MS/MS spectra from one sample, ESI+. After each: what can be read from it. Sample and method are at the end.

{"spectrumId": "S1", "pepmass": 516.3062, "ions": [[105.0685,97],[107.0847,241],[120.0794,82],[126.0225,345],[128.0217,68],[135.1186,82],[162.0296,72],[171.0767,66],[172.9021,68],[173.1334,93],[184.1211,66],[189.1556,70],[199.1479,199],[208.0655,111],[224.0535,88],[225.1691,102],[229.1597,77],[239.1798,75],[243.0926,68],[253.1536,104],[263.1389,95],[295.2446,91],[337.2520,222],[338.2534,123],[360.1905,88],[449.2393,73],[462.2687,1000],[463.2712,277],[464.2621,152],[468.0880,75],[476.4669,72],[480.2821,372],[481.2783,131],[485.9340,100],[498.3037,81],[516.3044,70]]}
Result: Ion formula probably C26H46NO7S+. This scan alone may not settle the call. Elutes at 4.6 min.
Assigned peaks: 462.2687: C26H40NO4S+ (loss of 3 H2O) | 338.2534: C16H36NO6+ (loss of C10H10OS) | 337.2520: C24H33O+ (loss of C2H13NO6S) | 295.2446: C19H35S+ | 239.1798: C18H23+ | 229.1597: C13H25OS+ | 199.1479: C15H19+ | 126.0225: C2H8NO3S+ | 120.0794: C8H10N+ | 107.0847: C8H11+ | 105.0685: C8H9+

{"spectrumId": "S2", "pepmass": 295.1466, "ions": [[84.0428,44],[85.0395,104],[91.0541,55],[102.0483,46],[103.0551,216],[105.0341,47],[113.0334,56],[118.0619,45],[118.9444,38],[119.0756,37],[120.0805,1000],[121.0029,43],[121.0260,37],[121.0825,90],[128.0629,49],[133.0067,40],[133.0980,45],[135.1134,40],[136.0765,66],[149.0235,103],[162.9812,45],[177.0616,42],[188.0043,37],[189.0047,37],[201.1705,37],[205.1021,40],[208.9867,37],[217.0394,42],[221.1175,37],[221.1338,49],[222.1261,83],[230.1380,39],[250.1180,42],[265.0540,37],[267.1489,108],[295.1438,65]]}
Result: C18H19N2O2+; most likely C18H18N2O2 as [M+H]+. No structure assigned. This scan alone may not settle the call. Elutes at 4.5 min.
Assigned peaks: 295.1438: C18H19N2O2+ (precursor) | 267.1489: C17H19N2O+ (loss of CO) | 222.1261: C16H16N+ (loss of C2H3NO2) | 120.0805: C8H10N+ (loss of C10H9NO2) | 113.0334: C4H5N2O2+ (loss of C14H14) | 105.0341: C7H5O+ (loss of C11H14N2O) | 91.0541: C7H7+ | 85.0395: C3H5N2O+

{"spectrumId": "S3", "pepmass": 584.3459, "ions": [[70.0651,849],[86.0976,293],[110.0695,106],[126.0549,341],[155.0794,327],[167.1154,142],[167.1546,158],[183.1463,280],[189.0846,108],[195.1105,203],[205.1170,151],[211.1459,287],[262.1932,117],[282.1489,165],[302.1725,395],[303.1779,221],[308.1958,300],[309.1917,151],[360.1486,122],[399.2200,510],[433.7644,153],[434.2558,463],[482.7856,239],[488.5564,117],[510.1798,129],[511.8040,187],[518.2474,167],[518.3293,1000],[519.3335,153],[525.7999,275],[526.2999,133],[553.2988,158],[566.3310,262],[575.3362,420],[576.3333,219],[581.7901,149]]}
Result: Ion formula probably C26H46N7O8+. This spectrum alone may not be enough to confirm it. Elutes at 3.9 min.
Assigned peaks: 566.3310: C26H44N7O7+ (loss of H2O) | 553.2988: C25H41N6O8+ (loss of CH5N) | 526.2999: C23H40N7O7+ (loss of C3H6O) | 518.3293: C22H44N7O7+ (loss of C4H2O) | 434.2558: C25H32N5O2+ (loss of CH14N2O6) | 360.1486: C13H22N5O7+ | 309.1917: C15H25N4O3+ | 308.1958: C16H26N3O3+ | 262.1932: C17H26O2+• | 211.1459: C16H19+ | 205.1170: C8H17N2O4+ | 167.1546: C10H19N2+ | 167.1154: C7H13N5+• | 155.0794: C5H9N5O+• | 126.0549: C6H8NO2+ | 70.0651: C4H8N+

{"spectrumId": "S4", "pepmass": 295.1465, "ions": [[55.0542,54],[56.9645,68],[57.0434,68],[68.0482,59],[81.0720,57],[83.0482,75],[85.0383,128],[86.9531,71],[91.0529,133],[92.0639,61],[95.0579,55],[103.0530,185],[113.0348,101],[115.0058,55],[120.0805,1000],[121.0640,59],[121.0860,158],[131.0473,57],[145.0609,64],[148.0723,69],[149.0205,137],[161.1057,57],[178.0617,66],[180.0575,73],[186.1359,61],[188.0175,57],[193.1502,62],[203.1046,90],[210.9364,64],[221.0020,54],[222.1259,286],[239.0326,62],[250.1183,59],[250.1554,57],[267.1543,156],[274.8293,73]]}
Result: C18H19N2O2+; most likely C18H18N2O2 as [M+H]+. No structure assigned. Elutes at 4.4 min.
Assigned peaks: 222.1259: C16H16N+ (loss of C2H3NO2) | 203.1046: C13H15O2+ (loss of C5H4N2) | 161.1057: C10H13N2+ (loss of C8H6O2) | 121.0640: C8H9O+ (loss of C10H10N2O) | 120.0805: C8H10N+ (loss of C10H9NO2) | 113.0348: C4H5N2O2+ (loss of C14H14) | 103.0530: C8H7+ (loss of C10H12N2O2) | 91.0529: C7H7+ | 85.0383: C3H5N2O+ | 83.0482: C5H7O+ | 68.0482: C4H6N+ | 57.0434: C2H5N2+ | 55.0542: C4H7+

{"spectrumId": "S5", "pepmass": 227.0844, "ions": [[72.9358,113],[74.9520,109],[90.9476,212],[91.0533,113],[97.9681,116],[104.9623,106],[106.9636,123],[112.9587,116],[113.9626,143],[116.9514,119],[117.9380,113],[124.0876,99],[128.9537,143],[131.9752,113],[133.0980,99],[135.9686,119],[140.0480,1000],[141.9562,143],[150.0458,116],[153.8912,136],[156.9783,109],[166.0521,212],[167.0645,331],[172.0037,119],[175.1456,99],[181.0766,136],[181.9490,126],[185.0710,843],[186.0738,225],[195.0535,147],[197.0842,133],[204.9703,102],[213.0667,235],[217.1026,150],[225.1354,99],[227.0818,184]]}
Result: C13H11N2O2+; most likely C13H10N2O2 as [M+H]+. No structure assigned. Elutes at 4.2 min.

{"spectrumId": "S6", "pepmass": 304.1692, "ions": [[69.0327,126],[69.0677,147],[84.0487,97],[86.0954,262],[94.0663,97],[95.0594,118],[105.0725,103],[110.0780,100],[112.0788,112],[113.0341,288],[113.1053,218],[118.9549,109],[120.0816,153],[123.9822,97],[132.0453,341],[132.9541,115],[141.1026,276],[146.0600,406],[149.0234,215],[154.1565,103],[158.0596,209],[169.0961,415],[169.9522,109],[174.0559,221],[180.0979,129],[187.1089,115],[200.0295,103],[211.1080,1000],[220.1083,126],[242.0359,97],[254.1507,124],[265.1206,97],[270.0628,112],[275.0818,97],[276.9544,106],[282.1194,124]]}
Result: C16H22N3O3+; most likely C16H21N3O3 as [M+H]+. No structure assigned. This scan alone may not settle the call. Elutes at 3.9 min.
Chance of each structure for C16H21N3O3 [M+H]+: CC(C)CC1NC(=O)C(CC(=O)Nc2ccccc2)NC1=O (in silico), p=0.13 | none of these, p=0.87
Assigned peaks: 254.1507: C12H20N3O3+ (loss of C4H2) | 211.1080: C10H15N2O3+ (loss of C6H7N) | 187.1089: C11H13N3+• | 169.0961: C8H13N2O2+ (loss of C8H9NO) | 158.0596: C10H8NO+ (loss of C6H14N2O2) | 149.0234: C8H5O3+ (loss of C8H17N3) | 146.0600: C9H8NO+ (loss of C7H14N2O2) | 141.1026: C7H13N2O+ (loss of C9H9NO2) | 113.0341: C4H5N2O2+ (loss of C12H17NO) | 95.0594: C5H7N2+ | 86.0954: C5H12N+ | 69.0327: C4H5O+

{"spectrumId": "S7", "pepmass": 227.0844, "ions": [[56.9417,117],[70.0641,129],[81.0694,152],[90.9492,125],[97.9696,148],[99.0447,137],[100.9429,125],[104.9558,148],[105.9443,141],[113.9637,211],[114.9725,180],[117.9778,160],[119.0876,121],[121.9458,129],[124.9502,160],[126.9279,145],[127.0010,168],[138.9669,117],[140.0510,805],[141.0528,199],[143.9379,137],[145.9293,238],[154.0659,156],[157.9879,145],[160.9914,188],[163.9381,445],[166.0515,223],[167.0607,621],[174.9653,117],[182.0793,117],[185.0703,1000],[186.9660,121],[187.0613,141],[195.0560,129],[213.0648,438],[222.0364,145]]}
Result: C13H11N2O2+; most likely C13H10N2O2 as [M+H]+. No structure assigned. Much of the strong signal is not assigned to this ion. Elutes at 4.2 min.

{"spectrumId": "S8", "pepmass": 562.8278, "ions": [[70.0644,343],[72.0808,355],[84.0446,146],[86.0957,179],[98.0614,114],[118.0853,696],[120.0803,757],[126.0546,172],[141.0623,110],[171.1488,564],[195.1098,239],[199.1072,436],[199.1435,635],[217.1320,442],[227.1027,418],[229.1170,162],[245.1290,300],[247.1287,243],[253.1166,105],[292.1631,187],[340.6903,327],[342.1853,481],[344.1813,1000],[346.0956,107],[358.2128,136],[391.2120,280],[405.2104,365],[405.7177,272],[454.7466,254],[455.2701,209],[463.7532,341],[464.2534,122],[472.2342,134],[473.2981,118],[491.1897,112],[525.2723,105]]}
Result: Small ions: 120.0803 C8H10N+, 118.0853 C5H12NO2+, 86.0957 C5H12N+, 84.0446 C4H6NO+, 72.0808 C4H10N+, 70.0644 C4H8N+. Elutes at 3.9 min.

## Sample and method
Acquired on: Xevo G2 Q-Tof
Study design: Saprobic Stachybotrys fungi isolated from semi-arid regions of Brazil were cultured with different additives, likely to induce spirolactam/spirolactone metabolites. Each treatment has a matching blank (medium) sample.
Run type: medium control
Dataset: Stachybotrys at
